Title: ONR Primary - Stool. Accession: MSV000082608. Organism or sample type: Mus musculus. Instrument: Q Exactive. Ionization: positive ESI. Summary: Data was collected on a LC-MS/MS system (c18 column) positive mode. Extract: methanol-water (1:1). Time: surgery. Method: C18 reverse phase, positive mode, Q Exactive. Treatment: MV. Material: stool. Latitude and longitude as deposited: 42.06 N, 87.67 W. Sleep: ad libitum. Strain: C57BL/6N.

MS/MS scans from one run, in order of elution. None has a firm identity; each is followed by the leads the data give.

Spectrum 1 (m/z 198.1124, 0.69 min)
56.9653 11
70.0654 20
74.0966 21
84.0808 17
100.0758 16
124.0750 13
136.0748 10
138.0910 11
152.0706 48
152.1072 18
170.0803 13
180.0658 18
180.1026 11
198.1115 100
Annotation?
Likely formula C10H15NO3 ([M+H]+, ion C10H16NO3+). Estimated probability 0.76.
Peak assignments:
- 198.1115 = C10H16NO3+ precursor
- 180.1026 = C10H14NO2+ (H2O lost)
- 170.0803 = C8H12NO3+ (C2H4 lost)
- 152.1072 = C9H14NO+ (CH2O2 lost)
- 152.0706 = C8H10NO2+ (C2H6O lost)
- 138.0910 = C8H12NO+ (C2H4O2 lost)
- 136.0748 = C8H10NO+ (C2H6O2 lost)
- 124.0750 = C7H10NO+ (C3H6O2 lost)
- 100.0758 = C5H10NO+ (C5H6O2 lost)
- 84.0808 = C5H10N+ (C5H6O3 lost)
- 74.0966 = C4H12N+ (C6H4O3 lost)
- 70.0654 = C4H8N+ (C6H8O3 lost)

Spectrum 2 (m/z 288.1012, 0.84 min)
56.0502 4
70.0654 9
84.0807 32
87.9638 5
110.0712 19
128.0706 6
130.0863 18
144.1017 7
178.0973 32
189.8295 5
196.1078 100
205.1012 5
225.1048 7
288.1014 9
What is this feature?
Tentative formulas, best first: C11H18N3O4S+ 0.83. The first would be C11H17N3O4S as [M+H]+. If C11H18N3O4S+: peaks explained: 205.1012 C8H17N2O2S+, 196.1078 C9H14N3O2+, 178.0973 C9H12N3O+, 144.1017 C7H14NO2+, 130.0863 C6H12NO2+, 128.0706 C6H10NO2+, 110.0712 C5H8N3+, 84.0807 C5H10N+, 70.0654 C4H8N+.

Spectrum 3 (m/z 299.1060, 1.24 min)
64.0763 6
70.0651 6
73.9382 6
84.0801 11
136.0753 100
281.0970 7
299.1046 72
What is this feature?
Fragments with one fitting formula: 136.0753 C8H10NO+, 84.0801 C5H10N+, 70.0651 C4H8N+. Often a marker: 136.0753 (tyrosine immonium); isomers are possible.

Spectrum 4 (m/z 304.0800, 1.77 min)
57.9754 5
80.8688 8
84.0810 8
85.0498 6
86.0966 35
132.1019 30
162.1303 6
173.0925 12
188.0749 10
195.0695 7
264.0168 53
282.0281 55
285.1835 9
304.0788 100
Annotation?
Fragments with one fitting formula: 173.0925 C7H13N2O3+, 132.1019 C6H14NO2+, 86.0966 C5H12N+, 84.0810 C5H10N+. Often a marker: 86.0966 (leucine or isoleucine immonium); isomers are possible.

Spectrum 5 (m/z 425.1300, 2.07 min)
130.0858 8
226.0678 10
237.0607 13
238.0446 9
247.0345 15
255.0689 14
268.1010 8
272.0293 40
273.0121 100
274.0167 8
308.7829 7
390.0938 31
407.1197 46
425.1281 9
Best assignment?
Tentative formulas, best first: C18H25N4O4S2+ 0.11. Losses from the precursor: H2O to 407.1197, H2O + NH3 to 390.0938.

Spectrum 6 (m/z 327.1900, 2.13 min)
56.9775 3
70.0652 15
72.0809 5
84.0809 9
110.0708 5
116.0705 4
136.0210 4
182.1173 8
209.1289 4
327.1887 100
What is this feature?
Tentative formulas, best first: C16H27N2O5+ 0.21. Fragments with one fitting formula: 116.0705 C5H10NO2+, 110.0708 C5H8N3+, 84.0809 C5H10N+, 72.0809 C4H10N+, 70.0652 C4H8N+. Often a marker: 110.0708 (histidine immonium), 84.0809 (lysine or pipecolate immonium), 70.0652 (proline immonium); isomers are possible.

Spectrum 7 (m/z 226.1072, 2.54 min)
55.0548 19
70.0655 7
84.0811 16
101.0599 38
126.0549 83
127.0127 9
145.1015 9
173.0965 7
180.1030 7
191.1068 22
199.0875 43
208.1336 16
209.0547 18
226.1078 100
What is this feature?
Best ion formula, uncertain: C11H16NO4+. Estimated probability 0.85.
Peak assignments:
- 226.1078 = C11H16NO4+ precursor
- 126.0549 = C6H8NO2+ (C5H8O2 lost)
- 101.0599 = C5H9O2+ (C6H7NO2 lost)
- 84.0811 = C5H10N+ (C6H6O4 lost)
- 70.0655 = C4H8N+ (C7H8O4 lost)
- 55.0548 = C4H7+ (C7H9NO4 lost)

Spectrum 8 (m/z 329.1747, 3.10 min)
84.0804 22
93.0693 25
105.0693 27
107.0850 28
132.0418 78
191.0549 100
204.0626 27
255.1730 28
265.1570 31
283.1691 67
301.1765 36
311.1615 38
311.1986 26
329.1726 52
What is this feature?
Losses from the precursor: CH2O2 to 283.1691. Fragments with one fitting formula: 107.0850 C8H11+, 105.0693 C8H9+, 93.0693 C7H9+, 84.0804 C5H10N+. Often a marker: 84.0804 (lysine or pipecolate immonium); isomers are possible.

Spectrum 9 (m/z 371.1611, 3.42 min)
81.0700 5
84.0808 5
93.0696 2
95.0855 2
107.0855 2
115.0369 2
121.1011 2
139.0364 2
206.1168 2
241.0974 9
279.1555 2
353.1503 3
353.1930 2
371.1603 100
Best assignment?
Tentative formulas, best first: C20H23N2O5+ 0.20. Losses from the precursor: H2O to 353.1503. Fragments with one fitting formula: 121.1011 C9H13+, 107.0855 C8H11+, 95.0855 C7H11+, 93.0696 C7H9+, 84.0808 C5H10N+, 81.0700 C6H9+. Often a marker: 84.0808 (lysine or pipecolate immonium); isomers are possible.

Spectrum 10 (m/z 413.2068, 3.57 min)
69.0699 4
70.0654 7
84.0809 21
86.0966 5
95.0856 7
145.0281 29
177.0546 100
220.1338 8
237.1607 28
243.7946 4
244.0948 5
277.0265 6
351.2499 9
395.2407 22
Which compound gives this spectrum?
Likely formula C23H28N2O5 ([M+H]+, ion C23H29N2O5+). Likely class: Cinnamic acids and derivatives. Estimated probability 0.88.
Peak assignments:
- 220.1338 = C13H18NO2+ (C10H11NO3 lost)
- 177.0546 = C10H9O3+
- 145.0281 = C9H5O2+
- 95.0856 = C7H11+
- 86.0966 = C5H12N+
- 84.0809 = C5H10N+
- 70.0654 = C4H8N+
- 69.0699 = C5H9+
Chance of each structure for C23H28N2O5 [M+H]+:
- COc1cc(C=CC(=O)NCCCCNC(=O)CCc2ccc(O)cc2)ccc1O (in silico), p=16%
- COc1cc(C=CC(=O)N(CCCCN)C(=O)CCc2ccc(O)cc2)ccc1O (in silico), p=4%
- other, p=80%

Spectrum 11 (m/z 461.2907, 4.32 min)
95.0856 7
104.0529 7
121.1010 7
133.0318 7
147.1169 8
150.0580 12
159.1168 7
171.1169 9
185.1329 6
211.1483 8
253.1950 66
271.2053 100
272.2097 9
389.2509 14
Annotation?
Fragments with one fitting formula: 171.1169 C13H15+, 159.1168 C12H15+, 147.1169 C11H15+, 121.1010 C9H13+, 95.0856 C7H11+.

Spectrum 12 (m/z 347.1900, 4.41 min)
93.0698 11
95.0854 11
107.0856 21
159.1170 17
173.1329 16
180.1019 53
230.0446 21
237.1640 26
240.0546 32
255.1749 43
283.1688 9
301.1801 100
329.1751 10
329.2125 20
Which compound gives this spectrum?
Fragments with one fitting formula: 173.1329 C13H17+, 159.1170 C12H15+, 107.0856 C8H11+, 95.0854 C7H11+, 93.0698 C7H9+.

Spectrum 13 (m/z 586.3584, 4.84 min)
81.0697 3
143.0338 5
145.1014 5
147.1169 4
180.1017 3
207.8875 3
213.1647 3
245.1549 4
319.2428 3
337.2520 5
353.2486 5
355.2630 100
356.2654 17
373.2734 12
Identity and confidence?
Likely formula C30H48O10 ([M+NH4]+, ion C30H52NO10+). Much of the strong signal is not assigned to this ion.

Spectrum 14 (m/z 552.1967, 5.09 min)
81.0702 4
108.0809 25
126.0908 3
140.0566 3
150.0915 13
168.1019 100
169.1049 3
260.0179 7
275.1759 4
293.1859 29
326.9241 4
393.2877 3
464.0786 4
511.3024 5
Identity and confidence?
Tentative formulas, best first: C28H30N3O9+ 0.20. Fragments with one fitting formula: 150.0915 C9H12NO+, 108.0809 C7H10N+.

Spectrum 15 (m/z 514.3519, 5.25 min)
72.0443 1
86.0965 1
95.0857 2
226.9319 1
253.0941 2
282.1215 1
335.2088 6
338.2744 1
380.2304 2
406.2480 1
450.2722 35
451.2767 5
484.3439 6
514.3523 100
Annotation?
Best ion formula, uncertain: C31H48NO5+. Another ion of the same compound would help confirm this.

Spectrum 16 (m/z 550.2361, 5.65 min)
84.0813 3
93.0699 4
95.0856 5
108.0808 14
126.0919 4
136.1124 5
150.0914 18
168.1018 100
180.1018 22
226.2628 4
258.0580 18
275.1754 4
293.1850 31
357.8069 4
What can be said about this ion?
Tentative formulas, best first: C30H36N3O5S+ 0.19. Fragments with one fitting formula: 150.0914 C9H12NO+, 136.1124 C9H14N+, 108.0808 C7H10N+.

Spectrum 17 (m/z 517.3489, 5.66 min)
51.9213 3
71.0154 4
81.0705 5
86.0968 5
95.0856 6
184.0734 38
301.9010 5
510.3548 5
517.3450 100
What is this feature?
Fragments with one fitting formula: 95.0856 C7H11+, 86.0968 C5H12N+.

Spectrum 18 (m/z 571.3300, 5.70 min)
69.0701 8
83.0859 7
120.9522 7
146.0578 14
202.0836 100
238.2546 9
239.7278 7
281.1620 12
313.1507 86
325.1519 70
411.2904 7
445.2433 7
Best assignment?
Fragments with one fitting formula: 83.0859 C6H11+, 69.0701 C5H9+.

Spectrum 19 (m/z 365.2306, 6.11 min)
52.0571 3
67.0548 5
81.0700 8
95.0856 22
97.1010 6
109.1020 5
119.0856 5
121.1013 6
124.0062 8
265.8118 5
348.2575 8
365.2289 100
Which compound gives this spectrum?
Best ion formula, uncertain: C19H34NaO5+. A better scan would help confirm this. Estimated probability 0.62.
Peak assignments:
- 365.2289 = C19H34NaO5+ precursor
- 121.1013 = C9H13+
- 119.0856 = C9H11+
- 109.1020 = C8H13+
- 97.1010 = C7H13+
- 95.0856 = C7H11+
- 81.0700 = C6H9+
- 67.0548 = C5H7+

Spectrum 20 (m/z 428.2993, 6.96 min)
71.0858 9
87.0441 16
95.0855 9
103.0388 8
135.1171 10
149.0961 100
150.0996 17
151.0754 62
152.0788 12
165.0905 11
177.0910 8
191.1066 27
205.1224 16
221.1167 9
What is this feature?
Fragments with one fitting formula: 149.0961 C10H13O+, 135.1171 C10H15+, 103.0388 C4H7O3+, 95.0855 C7H11+, 87.0441 C4H7O2+, 71.0858 C5H11+.

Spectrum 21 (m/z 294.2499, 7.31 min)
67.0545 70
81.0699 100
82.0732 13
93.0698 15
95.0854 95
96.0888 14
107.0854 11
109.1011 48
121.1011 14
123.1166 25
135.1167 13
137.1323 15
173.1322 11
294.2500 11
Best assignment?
Tentatively the lipid FA 18:3 methyl ester (C19H32O2, [M+H]+). The selected precursor is its M+1 isotope peak. Estimated probability 0.62.
